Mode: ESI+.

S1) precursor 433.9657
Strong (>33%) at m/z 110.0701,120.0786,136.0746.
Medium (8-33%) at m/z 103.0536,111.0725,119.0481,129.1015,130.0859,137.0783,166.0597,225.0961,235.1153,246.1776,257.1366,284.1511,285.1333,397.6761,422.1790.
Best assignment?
Fragments with one fitting formula: 130.0859 C6H12NO2+, 110.0701 C5H8N3+, 103.0536 C8H7+. No formula scored well. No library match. Eluted at 4.0 min.

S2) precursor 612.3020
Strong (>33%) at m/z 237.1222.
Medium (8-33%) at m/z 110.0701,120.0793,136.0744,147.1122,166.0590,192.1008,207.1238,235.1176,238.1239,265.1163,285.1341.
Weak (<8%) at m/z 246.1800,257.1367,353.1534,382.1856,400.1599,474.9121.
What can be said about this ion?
Fragments with one fitting formula: 147.1122 C6H15N2O2+, 120.0793 C8H10N+, 110.0701 C5H8N3+. No formula scored well. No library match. Eluted at 4.1 min.

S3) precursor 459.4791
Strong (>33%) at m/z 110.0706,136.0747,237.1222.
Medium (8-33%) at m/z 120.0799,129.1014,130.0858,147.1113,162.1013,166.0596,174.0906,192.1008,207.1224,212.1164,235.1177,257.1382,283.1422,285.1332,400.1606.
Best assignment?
Fragments with one fitting formula: 162.1013 C9H12N3+, 147.1113 C6H15N2O2+, 136.0747 C8H10NO+, 130.0858 C6H12NO2+, 120.0799 C8H10N+, 110.0706 C5H8N3+. No formula scored well. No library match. Eluted at 4.1 min.

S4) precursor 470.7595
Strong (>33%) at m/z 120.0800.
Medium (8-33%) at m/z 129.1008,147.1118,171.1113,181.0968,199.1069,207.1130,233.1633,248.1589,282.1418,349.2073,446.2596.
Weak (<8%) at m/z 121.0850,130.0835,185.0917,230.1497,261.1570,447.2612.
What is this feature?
Fragments with one fitting formula: 147.1118 C6H15N2O2+, 120.0800 C8H10N+. No formula scored well. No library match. Eluted at 4.2 min.

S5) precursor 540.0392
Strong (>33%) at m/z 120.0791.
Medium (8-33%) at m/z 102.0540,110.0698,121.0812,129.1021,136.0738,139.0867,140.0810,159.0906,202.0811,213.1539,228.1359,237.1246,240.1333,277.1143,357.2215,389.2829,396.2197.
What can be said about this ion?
Fragments with one fitting formula: 159.0906 C10H11N2+, 140.0810 C6H10N3O+, 102.0540 C4H8NO2+. No formula scored well. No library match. Eluted at 4.3 min.

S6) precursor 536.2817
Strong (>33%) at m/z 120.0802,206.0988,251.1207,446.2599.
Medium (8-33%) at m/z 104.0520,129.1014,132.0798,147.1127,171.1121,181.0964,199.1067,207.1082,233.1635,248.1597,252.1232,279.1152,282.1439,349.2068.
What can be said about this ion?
Fragments with one fitting formula: 171.1121 C8H15N2O2+, 132.0798 C9H10N+, 120.0802 C8H10N+. No formula scored well. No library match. Eluted at 4.7 min.

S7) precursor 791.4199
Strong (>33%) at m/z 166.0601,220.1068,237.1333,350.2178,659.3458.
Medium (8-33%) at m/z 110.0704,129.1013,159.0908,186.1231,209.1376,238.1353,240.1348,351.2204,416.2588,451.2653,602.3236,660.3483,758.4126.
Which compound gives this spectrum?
Fragments with one fitting formula: 159.0908 C10H11N2+, 110.0704 C5H8N3+. No formula scored well. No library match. Eluted at 4.9 min.

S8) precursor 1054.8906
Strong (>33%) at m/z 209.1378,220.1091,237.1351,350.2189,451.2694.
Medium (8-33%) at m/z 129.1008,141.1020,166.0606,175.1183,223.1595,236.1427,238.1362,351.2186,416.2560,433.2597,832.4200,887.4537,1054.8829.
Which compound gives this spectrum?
Fragments with one fitting formula: 141.1020 C7H13N2O+. No formula scored well. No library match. Eluted at 4.9 min.

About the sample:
Organism: Homo sapiens
MS platform: maXis
Preparation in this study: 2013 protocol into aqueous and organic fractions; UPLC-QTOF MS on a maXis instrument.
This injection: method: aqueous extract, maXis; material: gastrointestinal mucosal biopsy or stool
Project: Human dataset
Tags: Human, Gastrointestinal tract
Repository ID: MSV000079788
